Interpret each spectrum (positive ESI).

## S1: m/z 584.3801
**vs (above 70% of base peak)** 566.3692 [C31H52NO8+ (loss of H2O)]
**s (30-70%)** 548.3598 [C31H50NO7+ (loss of 2 H2O)]; 584.3804 [C31H54NO9+ precursor]
**m (10-30%)** 201.1278 [C14H17O+]; 512.3358 [C31H46NO5+ (loss of H8O4)]; 530.3488 [C31H48NO6+ (loss of 3 H2O)]
**w (below 10%)** 81.0701 [C6H9+]; 88.0394 [C3H6NO2+]; 105.0700 [C8H9+]; 107.0856 [C8H11+]; 109.0647 [C7H9O+]; 145.1009 [C11H13+]; 466.3170 [C26H44NO6+]
Assignment: Likely formula C31H53NO9 ([M+H]+, ion C31H54NO9+). (p = 0.71). Observed at 7.3 min.

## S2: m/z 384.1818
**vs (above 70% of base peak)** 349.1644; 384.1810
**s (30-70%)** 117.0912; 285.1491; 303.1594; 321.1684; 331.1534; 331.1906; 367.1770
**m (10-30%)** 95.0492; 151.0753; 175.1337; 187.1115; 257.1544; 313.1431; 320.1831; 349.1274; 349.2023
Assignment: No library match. No formula scored well. Low-mass fragments fit 151.0753 C9H11O2+, 117.0912 C6H13O2+, 95.0492 C6H7O+. Observed at 6.2 min.

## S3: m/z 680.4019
**vs (above 70% of base peak)** 156.1021 [C8H14NO2+]
**m (10-30%)** 662.3903 [C36H56NO10+ (loss of H2O)]; 680.4016 [C36H58NO11+ precursor]
Assignment: Tentative composition C36H58NO11+. (p = 0.61). Observed at 7.5 min.

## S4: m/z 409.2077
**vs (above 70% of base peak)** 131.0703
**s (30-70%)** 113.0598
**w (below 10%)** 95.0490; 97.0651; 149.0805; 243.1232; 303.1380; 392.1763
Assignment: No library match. Candidate ion formulas, none certain: C18H33O10+, score 0.37. Low-mass fragments fit 131.0703 C6H11O3+, 113.0598 C6H9O2+, 95.0490 C6H7O+. Observed at 3.8 min.

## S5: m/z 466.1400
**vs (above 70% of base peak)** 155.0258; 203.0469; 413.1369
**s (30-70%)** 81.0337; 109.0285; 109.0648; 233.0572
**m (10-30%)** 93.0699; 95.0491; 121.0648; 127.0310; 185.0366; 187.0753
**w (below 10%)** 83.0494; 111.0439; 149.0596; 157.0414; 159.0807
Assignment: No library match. No formula scored well. Low-mass fragments fit 121.0648 C8H9O+, 111.0439 C6H7O2+, 109.0648 C7H9O+, 109.0285 C6H5O2+, 95.0491 C6H7O+, 93.0699 C7H9+, 83.0494 C5H7O+, 81.0337 C5H5O+. Observed at 7.7 min.

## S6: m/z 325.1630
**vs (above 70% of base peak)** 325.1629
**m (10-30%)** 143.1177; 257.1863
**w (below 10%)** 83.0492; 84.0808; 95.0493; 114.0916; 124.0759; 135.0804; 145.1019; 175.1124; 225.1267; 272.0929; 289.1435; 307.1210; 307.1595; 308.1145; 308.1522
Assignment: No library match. No formula scored well. Low-mass fragments fit 143.1177 C7H15N2O+, 135.0804 C9H11O+, 124.0759 C7H10NO+, 114.0916 C6H12NO+, 95.0493 C6H7O+, 84.0808 C5H10N+, 83.0492 C5H7O+. Observed at 4.2 min.

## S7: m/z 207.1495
**vs (above 70% of base peak)** 189.1393 [C12H17N2+ (loss of H2O)]; 207.1504 [C12H19N2O+ precursor]
**m (10-30%)** 119.0860 [C9H11+ (loss of C3H8N2O)]; 149.0959 [C10H13O+ (loss of C2H6N2)]; 161.0956 [C11H13O+ (loss of CH6N2)]; 189.1042
**w (below 10%)** 105.0702 [C8H9+]; 107.0859 [C8H11+]; 109.0650 [C7H9O+ (loss of C5H10N2)]; 131.0860 [C10H11+ (loss of C2H8N2O)]; 133.1017 [C10H13+ (loss of C2H6N2O)]; 147.0813 [C10H11O+ (loss of C2H8N2)]; 147.0923 [C9H11N2+ (loss of C3H8O)]; 147.1174 [C11H15+ (loss of CH4N2O)]; 151.0760; 162.0921 [C10H12NO+ (loss of C2H7N)]; 189.0897; 190.0869
Assignment: Likely formula C12H18N2O ([M+H]+, ion C12H19N2O+). (p = 0.83). Observed at 3.9 min.

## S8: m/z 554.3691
**vs (above 70% of base peak)** 554.3690 [C30H52NO8+ precursor]
**s (30-70%)** 536.3582 [C30H50NO7+ (loss of H2O)]
**m (10-30%)** 404.3164 [C25H42NO3+]; 518.3487 [C30H48NO6+ (loss of 2 H2O)]
**w (below 10%)** 95.0859 [C7H11+]; 105.0700 [C8H9+]; 136.8197; 182.1535 [C11H20NO+]; 187.1130; 304.2639 [C20H34NO+]; 422.3262 [C25H44NO4+]
Assignment: The ion is C30H52NO8+. A better scan would help confirm this. (p = 0.93). Observed at 6.7 min.

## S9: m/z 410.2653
**vs (above 70% of base peak)** 196.1334 [C11H18NO2+]
**s (30-70%)** 86.0602 [C4H8NO+]; 168.1384 [C10H18NO+]; 215.1392 [C10H19N2O3+]; 321.2173 [C18H29N2O3+ (loss of C3H7NO2)]; 410.2650 [C21H36N3O5+ precursor]
**m (10-30%)** 95.0857 [C7H11+]; 126.0915 [C7H12NO+]; 154.1227 [C9H16NO+]; 329.1394; 329.1742; 347.1495; 357.1326; 357.1710; 375.1398; 375.1826; 392.2527; 393.1472
Assignment: Tentative composition C21H36N3O5+. (p = 0.70). Observed at 5.6 min.

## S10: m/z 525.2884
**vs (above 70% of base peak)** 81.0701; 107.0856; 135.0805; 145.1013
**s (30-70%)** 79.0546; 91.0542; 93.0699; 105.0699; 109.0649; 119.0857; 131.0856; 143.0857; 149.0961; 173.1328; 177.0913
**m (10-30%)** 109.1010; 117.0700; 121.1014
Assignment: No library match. Candidate ion formulas, none certain: C28H45O7S+, score 0.51; C22H46NaO12+, score 0.44. If right, neutral C28H44O7S, [M+H]+. If C28H45O7S+: fragment formulas: 177.0913 C11H13O2+, 173.1328 C13H17+, 149.0961 C10H13O+, 145.1013 C11H13+, 143.0857 C11H11+, 135.0805 C9H11O+, 131.0856 C10H11+, 121.1014 C9H13+, 119.0857 C9H11+, 117.0700 C9H9+, 109.1010 C8H13+, 109.0649 C7H9O+, 107.0856 C8H11+, 105.0699 C8H9+, 93.0699 C7H9+, 91.0542 C7H7+, 81.0701 C6H9+, 79.0546 C6H7+. Observed at 5.6 min.

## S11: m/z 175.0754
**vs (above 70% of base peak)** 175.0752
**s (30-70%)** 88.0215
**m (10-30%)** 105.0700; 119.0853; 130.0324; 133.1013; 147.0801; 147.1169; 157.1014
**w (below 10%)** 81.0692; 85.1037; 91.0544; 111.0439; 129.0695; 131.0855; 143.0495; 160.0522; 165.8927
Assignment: Tentative composition C11H11O2+. Observed at 5.9 min.

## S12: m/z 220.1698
**vs (above 70% of base peak)** 220.1698 [C14H22NO+ precursor]
**w (below 10%)** 79.0543 [C6H7+]; 81.0700 [C6H9+]; 91.0543 [C7H7+]; 97.0285; 105.0703 [C8H9+]; 114.0085; 120.0128; 128.1070 [C7H14NO+ (loss of C7H8)]; 129.0703; 131.0845; 144.0807; 156.0810; 162.0914 [C10H12NO+ (loss of C4H10)]; 175.0755; 194.2033; 202.0861
Assignment: Likely formula C14H21NO ([M+H]+, ion C14H22NO+). (p = 0.88). Observed at 4.7 min.
Candidates for C14H21NO [M+H]+, with the chance of each: 30% Zylofuramine, CCNC(Cc1ccccc1)C1CCCO1; 70% something else

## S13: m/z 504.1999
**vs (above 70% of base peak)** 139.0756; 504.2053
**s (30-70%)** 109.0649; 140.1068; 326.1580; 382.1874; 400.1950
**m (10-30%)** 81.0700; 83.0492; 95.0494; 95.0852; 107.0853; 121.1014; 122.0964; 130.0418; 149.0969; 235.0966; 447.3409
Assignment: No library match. No formula scored well. Low-mass fragments fit 140.1068 C8H14NO+, 139.0756 C8H11O2+, 122.0964 C8H12N+, 121.1014 C9H13+, 109.0649 C7H9O+, 107.0853 C8H11+, 95.0852 C7H11+, 95.0494 C6H7O+, 83.0492 C5H7O+, 81.0700 C6H9+. Observed at 6.2 min.

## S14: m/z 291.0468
**vs (above 70% of base peak)** 130.0499 [C5H8NO3+]; 243.0437 [C9H11N2O4S+ (loss of CH4S)]; 248.1283
**s (30-70%)** 124.0756 [C7H10NO+]; 140.0164 [C6H6NOS+]; 152.0707 [C8H10NO2+]; 245.1312; 246.1117; 273.1223; 274.1068
**m (10-30%)** 112.0393 [C5H6NO2+]; 133.1015 [C10H13+]; 188.0196 [C7H10NOS2+]; 202.1226; 203.1069; 228.1025; 273.1562
**w (below 10%)** 122.0601 [C7H8NO+]
Assignment: Tentative composition C10H15N2O4S2+. Class: Carboxylic acids and derivatives. (p = 0.85). Observed at 4.1 min.

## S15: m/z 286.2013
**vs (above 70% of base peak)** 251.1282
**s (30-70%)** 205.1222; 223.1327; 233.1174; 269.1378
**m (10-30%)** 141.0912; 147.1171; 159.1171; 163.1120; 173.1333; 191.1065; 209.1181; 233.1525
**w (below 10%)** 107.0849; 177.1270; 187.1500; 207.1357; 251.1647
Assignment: Tentative composition C15H28NO4+. Observed at 5.2 min.

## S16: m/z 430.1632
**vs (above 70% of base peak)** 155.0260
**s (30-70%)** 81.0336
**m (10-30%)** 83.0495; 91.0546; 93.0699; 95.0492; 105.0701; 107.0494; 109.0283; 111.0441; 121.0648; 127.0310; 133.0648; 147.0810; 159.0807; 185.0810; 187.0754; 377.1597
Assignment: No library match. No formula scored well. Low-mass fragments fit 121.0648 C8H9O+, 111.0441 C6H7O2+, 109.0283 C6H5O2+, 107.0494 C7H7O+, 105.0701 C8H9+, 95.0492 C6H7O+, 93.0699 C7H9+, 91.0546 C7H7+, 83.0495 C5H7O+, 81.0336 C5H5O+. Observed at 7.6 min.

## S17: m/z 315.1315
**vs (above 70% of base peak)** 315.1315 [C15H20N2NaO4+ precursor]
**m (10-30%)** 191.0556 [C8H10NNaO3+•]
**w (below 10%)** 79.0545 [C6H7+]; 85.0649 [C5H9O+]; 93.0701 [C7H9+]; 99.0444 [C5H7O2+]; 121.0653 [C8H9O+]; 131.0862 [C10H11+]; 151.0760 [C9H11O2+]; 159.0810 [C11H11O+]; 161.0961 [C11H13O+]; 168.0998 [C7H15NNaO2+]; 174.0559 [C10H8NO2+]; 187.1122 [C13H15O+]; 214.1441; 231.1711; 251.1453; 297.1574
Assignment: Likely formula C15H20N2O4 ([M+Na]+, ion C15H20N2NaO4+). Another ion of the same compound would help confirm this. (p = 0.82). Observed at 4.0 min.

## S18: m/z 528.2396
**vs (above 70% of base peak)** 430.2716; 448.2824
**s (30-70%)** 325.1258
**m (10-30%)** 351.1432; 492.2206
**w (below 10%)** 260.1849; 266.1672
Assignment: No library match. Candidate ion formulas, none certain: C27H39NNaO6S+, score 0.09. Mass differences fit SO3 to 448.2824. Observed at 6.3 min.

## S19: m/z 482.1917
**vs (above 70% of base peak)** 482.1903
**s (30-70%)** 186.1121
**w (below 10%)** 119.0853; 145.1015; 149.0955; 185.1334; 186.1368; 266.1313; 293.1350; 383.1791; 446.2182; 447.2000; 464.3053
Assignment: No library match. No formula scored well. Low-mass fragments fit 145.1015 C11H13+, 119.0853 C9H11+. Observed at 7.0 min.

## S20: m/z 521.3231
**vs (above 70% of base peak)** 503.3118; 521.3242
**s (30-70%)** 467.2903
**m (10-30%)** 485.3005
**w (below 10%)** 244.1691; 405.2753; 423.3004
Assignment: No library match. Candidate ion formulas, none certain: C28H45N2O7+, score 0.66. If right, neutral C28H44N2O7, [M+H]+. If C28H45N2O7+: fragment formulas: 503.3118 C28H43N2O6+, 485.3005 C28H41N2O5+, 467.2903 C28H39N2O4+, 423.3004 C27H39N2O2+, 405.2753 C23H37N2O4+, 244.1691 C16H22NO+. Mass differences fit H2O to 503.3118, 3 H2O to 467.2903. Observed at 6.4 min.

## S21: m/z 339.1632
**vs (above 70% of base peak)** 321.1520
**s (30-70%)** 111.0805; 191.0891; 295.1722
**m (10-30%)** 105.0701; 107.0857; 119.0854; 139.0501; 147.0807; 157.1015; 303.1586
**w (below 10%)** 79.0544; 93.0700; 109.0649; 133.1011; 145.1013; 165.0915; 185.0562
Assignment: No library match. Candidate ion formulas, none certain: C18H27O4S+, score 0.68. If C18H27O4S+: main product ions: 321.1520 C18H25O3S+, 303.1586 C18H23O4+, 295.1722 C17H27O2S+, 191.0891 C12H15S+, 165.0915 C10H13O2+, 157.1015 C12H13+, 147.0807 C10H11O+, 145.1013 C11H13+, 133.1011 C10H13+, 119.0854 C9H11+, 111.0805 C7H11O+, 109.0649 C7H9O+, 107.0857 C8H11+, 105.0701 C8H9+, 93.0700 C7H9+, 79.0544 C6H7+. Mass differences fit H2O to 321.1520, CO2 to 295.1722. Observed at 4.9 min.

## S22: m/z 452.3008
**vs (above 70% of base peak)** 398.2700 [C25H36NO3+ (loss of 3 H2O)]
**s (30-70%)** 416.2794 [C25H38NO4+ (loss of 2 H2O)]; 434.2886
**m (10-30%)** 142.0863 [C7H12NO2+]; 380.2594 [C25H34NO2+ (loss of H8O4)]; 389.1931; 399.1757; 417.1894; 435.2027; 452.3000 [C25H42NO6+ precursor]
**w (below 10%)** 81.0702 [C6H9+]; 105.0700 [C8H9+]; 107.0857 [C8H11+]; 131.0856 [C10H11+]; 150.0912 [C9H12NO+]; 216.1382 [C14H18NO+]; 353.2102 [C23H29O3+ (loss of C2H13NO3)]; 398.2231
Assignment: Likely formula C25H41NO6 ([M+H]+, ion C25H42NO6+). (p = 0.83). Observed at 6.7 min.

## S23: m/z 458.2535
**vs (above 70% of base peak)** 458.2522 [C26H36NO6+ precursor]
**m (10-30%)** 123.0805 [C8H11O+]; 334.2374 [C20H32NO3+]; 440.2417
**w (below 10%)** 80.0042; 95.0488 [C6H7O+]; 95.0857 [C7H11+]; 99.0444 [C5H7O2+]; 107.0086; 107.0856 [C8H11+]; 121.0649 [C8H9O+]; 142.0861 [C7H12NO2+]; 163.0748 [C10H11O2+]; 175.1127 [C12H15O+]; 193.9543; 211.1121 [C15H15O+]; 405.1895
Assignment: Tentative composition C26H36NO6+. (p = 0.54). Observed at 5.7 min.

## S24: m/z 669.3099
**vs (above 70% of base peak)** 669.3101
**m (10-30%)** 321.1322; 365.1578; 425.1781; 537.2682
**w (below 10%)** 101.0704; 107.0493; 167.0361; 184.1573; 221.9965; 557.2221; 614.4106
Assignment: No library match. No formula scored well. Mass differences fit C5H8O4 to 537.2682. Low-mass fragments fit 107.0493 C7H7O+. Observed at 4.2 min.

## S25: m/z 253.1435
**vs (above 70% of base peak)** 253.1432 [C14H21O4+ precursor]
**m (10-30%)** 139.0755 [C8H11O2+]; 179.1060 [C11H15O2+ (loss of C3H6O2)]; 235.1328 [C14H19O3+ (loss of H2O)]
**w (below 10%)** 79.0543 [C6H7+]; 81.0699 [C6H9+]; 95.0854 [C7H11+]; 107.0856 [C8H11+]; 109.1007 [C8H13+]; 119.0856 [C9H11+]; 137.0960 [C9H13O+]; 147.1169 [C11H15+]; 161.1325 [C12H17+ (loss of C2H4O4)]; 175.1117 [C12H15O+ (loss of C2H6O3)]; 189.1271 [C13H17O+ (loss of CH2O2 + H2O)]; 193.1225 [C12H17O2+ (loss of C2H4O2)]; 207.1374 [C13H19O2+ (loss of CH2O2)]; 217.1218 [C14H17O2+ (loss of 2 H2O)]
Assignment: Likely formula C14H20O4 ([M+H]+, ion C14H21O4+). (p = 0.84). Observed at 7.3 min.

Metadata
Source given for the study: environmental samples
MS platform: Q Exactive
Preparation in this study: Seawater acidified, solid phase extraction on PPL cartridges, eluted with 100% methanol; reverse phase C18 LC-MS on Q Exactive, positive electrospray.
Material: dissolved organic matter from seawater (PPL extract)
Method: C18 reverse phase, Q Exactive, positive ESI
Extract: solid phase extraction (PPL), methanol
Data set: Lab ETNP 2017 and 2018
